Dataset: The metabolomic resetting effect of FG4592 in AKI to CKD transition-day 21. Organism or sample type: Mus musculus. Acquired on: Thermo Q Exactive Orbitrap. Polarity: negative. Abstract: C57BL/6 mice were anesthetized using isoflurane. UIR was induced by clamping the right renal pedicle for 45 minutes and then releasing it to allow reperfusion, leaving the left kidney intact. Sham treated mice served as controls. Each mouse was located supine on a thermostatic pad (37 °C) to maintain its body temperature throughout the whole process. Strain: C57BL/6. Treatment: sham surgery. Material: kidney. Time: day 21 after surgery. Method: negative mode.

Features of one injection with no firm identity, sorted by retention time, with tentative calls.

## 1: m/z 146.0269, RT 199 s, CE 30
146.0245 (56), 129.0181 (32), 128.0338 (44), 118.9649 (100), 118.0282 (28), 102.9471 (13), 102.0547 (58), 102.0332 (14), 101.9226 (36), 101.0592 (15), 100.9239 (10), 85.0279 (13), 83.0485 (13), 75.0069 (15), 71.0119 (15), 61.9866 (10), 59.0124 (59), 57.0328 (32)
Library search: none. No confident formula. By mass alone: 71.0119 C3H3O2-, 59.0124 C2H3O2-, 57.0328 C3H5O-. The spectrum may be mixed.

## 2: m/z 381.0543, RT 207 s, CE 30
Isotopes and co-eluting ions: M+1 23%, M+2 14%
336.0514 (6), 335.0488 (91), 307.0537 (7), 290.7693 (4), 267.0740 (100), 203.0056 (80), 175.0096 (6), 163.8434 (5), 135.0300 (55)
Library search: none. Candidate ion formulas, none certain: C15H13N2O10-, score 0.14. Losses from the precursor: CH2O2 to 335.0488.

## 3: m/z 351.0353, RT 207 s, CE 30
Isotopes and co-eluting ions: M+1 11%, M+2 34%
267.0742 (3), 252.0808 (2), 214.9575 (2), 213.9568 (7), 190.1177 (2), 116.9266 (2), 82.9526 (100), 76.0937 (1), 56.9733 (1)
Likely inorganic or metal-containing ion.

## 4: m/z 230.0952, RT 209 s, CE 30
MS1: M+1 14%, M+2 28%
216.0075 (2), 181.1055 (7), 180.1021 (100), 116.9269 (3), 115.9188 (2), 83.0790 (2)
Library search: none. Candidate ion formulas, none certain: C11H17ClNO2-, score 0.14.

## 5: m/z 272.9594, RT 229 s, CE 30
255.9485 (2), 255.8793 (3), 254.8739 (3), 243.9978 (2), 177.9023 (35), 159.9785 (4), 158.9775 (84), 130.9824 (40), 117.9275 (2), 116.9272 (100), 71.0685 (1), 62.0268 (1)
Likely inorganic or metal-containing ion. The spectrum may be mixed.

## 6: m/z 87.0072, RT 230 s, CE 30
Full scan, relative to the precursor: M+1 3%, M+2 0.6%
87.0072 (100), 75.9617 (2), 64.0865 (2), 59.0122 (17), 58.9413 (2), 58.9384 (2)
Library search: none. No confident formula. Losses from the precursor: CO to 59.0122. By mass alone: 59.0122 C2H3O2-.

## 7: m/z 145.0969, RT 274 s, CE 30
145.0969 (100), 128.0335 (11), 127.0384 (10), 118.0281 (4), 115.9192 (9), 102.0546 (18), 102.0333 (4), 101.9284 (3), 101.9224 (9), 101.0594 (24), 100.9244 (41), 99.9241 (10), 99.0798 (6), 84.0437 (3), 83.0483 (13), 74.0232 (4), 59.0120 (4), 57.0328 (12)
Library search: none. No confident formula. By mass alone: 102.0546 C4H8NO2-, 74.0232 C2H4NO2-, 59.0120 C2H3O2-, 57.0328 C3H5O-. The spectrum may be mixed.

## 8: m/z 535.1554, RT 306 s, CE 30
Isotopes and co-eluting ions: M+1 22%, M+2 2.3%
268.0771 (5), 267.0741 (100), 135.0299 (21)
Composition C20H23N8O10-; not identified further.

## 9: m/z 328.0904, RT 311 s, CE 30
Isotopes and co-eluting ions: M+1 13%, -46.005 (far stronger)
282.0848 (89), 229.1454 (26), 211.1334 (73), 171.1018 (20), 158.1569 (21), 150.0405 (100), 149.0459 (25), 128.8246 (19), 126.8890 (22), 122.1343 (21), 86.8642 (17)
Best ion formula, uncertain: C11H14N5O7-. Another ion of the same compound would help confirm this.

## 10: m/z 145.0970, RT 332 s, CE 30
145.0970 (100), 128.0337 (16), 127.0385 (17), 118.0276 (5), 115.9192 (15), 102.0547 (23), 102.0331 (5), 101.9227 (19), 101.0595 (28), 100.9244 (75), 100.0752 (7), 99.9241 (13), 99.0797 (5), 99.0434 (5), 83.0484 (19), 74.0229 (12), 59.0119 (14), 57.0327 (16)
C6H13N2O2-; most likely C6H14N2O2 as [M-H]-. No structure assigned. The spectrum may be mixed.

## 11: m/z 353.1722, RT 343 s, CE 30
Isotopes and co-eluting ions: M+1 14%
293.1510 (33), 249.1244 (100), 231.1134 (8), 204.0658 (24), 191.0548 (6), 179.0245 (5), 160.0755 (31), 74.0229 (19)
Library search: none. No confident formula. Losses from the precursor: C2H4O2 to 293.1510. By mass alone: 74.0229 C2H4NO2-. Possible markers: 74.0229 (glycinate).

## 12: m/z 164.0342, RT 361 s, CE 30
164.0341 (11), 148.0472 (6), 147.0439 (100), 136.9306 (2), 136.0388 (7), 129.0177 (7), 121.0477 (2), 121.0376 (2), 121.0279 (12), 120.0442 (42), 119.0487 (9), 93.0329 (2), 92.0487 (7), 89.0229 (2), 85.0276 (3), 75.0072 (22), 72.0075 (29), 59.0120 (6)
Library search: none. No confident formula. Losses from the precursor: CO2 to 120.0442. By mass alone: 72.0075 C2H2NO2-. The spectrum may be mixed.

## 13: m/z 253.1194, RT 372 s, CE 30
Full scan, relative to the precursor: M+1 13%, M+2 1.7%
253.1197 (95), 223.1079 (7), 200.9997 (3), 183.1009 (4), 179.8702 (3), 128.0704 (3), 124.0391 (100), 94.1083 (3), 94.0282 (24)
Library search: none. Candidate ion formulas, none certain: C12H17N2O4-, score 0.53. If right, neutral C12H18N2O4, [M-H]-. Under C12H17N2O4-: assigned ions: 223.1079 C11H15N2O3-, 124.0391 C6H6NO2-, 94.0282 C5H4NO-.

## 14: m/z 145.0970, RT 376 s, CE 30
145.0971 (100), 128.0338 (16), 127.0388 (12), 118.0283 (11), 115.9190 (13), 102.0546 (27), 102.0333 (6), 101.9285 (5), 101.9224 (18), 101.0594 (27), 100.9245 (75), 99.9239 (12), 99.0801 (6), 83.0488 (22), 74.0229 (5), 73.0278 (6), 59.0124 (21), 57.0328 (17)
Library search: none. No confident formula. By mass alone: 102.0546 C4H8NO2-, 74.0229 C2H4NO2-, 73.0278 C3H5O2-, 59.0124 C2H3O2-, 57.0328 C3H5O-. The spectrum may be mixed.

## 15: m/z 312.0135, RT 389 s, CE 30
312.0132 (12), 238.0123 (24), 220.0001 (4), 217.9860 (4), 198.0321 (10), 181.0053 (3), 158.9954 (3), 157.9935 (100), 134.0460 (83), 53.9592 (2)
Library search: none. No confident formula. The spectrum may be mixed.

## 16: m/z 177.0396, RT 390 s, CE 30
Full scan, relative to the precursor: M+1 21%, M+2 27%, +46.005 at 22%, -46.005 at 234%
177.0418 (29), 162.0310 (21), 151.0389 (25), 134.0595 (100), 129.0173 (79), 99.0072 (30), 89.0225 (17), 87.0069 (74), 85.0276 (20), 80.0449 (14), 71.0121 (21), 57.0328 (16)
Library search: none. No confident formula. By mass alone: 89.0225 C3H5O3-, 87.0069 C3H3O3-, 71.0121 C3H3O2-, 57.0328 C3H5O-. Possible markers: 89.0225 (lactate).

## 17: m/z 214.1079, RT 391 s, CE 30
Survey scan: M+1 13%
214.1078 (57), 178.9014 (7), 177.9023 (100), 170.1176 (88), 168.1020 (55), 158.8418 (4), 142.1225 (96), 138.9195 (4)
Composition C10H16NO4-; not identified further.
Peak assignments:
- m/z 142.1225 C8H16NO- loss of C2O3
- m/z 168.1020 C9H14NO2- loss of CH2O2
- m/z 170.1176 C9H16NO2- loss of CO2
- m/z 214.1078 C10H16NO4- (precursor)

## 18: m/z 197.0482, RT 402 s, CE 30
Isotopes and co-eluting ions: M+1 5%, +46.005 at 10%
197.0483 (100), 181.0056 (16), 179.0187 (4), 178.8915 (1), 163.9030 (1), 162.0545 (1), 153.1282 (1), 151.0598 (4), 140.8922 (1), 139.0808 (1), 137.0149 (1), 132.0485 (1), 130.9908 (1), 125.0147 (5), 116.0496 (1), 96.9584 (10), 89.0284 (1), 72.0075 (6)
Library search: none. No confident formula. By mass alone: 116.0496 C8H6N-.

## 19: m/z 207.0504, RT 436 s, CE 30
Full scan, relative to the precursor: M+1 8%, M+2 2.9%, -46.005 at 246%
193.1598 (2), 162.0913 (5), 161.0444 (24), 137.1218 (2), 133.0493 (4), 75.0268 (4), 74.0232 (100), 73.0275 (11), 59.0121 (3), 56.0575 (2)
Composition C7H11O7-; not identified further. A better scan would help confirm this. Much of the strong signal is not assigned to this ion.

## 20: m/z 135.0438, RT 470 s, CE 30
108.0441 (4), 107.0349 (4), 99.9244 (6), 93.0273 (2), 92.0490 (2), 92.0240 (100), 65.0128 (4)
C8H7O2-; most likely C8H8O2 as [M-H]-. No structure assigned. The spectrum may be mixed.

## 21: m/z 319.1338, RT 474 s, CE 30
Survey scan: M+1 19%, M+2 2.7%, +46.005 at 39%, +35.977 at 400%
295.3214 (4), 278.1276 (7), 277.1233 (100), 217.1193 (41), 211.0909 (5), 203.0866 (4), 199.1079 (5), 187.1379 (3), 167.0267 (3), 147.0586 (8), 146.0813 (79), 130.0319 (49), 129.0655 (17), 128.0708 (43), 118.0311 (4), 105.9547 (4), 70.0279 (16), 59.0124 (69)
C13H23N2O5S-; most likely C13H24N2O5S as [M-H]-. No structure assigned. Class: Carboxylic acids and derivatives.
Candidates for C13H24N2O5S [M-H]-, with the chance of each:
- CC(=O)OC(C(=O)NCCC(=O)NCCS)C(C)(C)CO (in silico) 9%
- CC(=O)OCC(C)(C)C(O)C(=O)NCCC(=O)NCCS 4%
- something else 87%
Peak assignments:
- m/z 59.0124 C2H3O2-
- m/z 70.0279 C3H4NO-
- m/z 128.0708 C6H10NO2-
- m/z 129.0655 C5H9N2O2-
- m/z 130.0319 C5H8NOS-
- m/z 146.0813 C6H12NO3-
- m/z 147.0586 C5H11N2OS-
- m/z 199.1079 C9H15N2O3-
- m/z 211.0909 C10H15N2OS-
- m/z 217.1193 C9H17N2O4-

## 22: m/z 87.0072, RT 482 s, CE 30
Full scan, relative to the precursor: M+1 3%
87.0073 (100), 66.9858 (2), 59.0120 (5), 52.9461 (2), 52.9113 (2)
Likely inorganic or metal-containing ion.

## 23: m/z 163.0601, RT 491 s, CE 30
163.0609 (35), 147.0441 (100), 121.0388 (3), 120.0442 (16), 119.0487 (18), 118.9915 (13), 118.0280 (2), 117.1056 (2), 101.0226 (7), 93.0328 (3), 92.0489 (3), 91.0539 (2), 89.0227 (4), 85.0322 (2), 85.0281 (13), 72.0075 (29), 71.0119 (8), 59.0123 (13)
Composition C6H11O5-; not identified further. Much of the strong signal is not assigned to this ion. The spectrum may be mixed.

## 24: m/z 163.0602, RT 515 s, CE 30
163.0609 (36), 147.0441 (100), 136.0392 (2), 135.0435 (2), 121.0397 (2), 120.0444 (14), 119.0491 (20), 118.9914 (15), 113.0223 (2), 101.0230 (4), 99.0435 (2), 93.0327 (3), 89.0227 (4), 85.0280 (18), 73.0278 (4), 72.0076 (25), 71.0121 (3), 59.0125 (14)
Composition C6H11O5-; not identified further. Much of the strong signal is not assigned to this ion. The spectrum may be mixed.

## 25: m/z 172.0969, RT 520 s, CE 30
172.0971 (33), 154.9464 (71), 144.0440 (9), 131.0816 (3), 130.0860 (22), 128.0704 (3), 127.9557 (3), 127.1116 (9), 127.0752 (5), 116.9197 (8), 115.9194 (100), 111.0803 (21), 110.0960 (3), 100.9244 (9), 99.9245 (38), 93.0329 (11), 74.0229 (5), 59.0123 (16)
C8H14NO3-; most likely C8H15NO3 as [M-H]-. No structure assigned. Much of the strong signal is not assigned to this ion. The spectrum may be mixed.
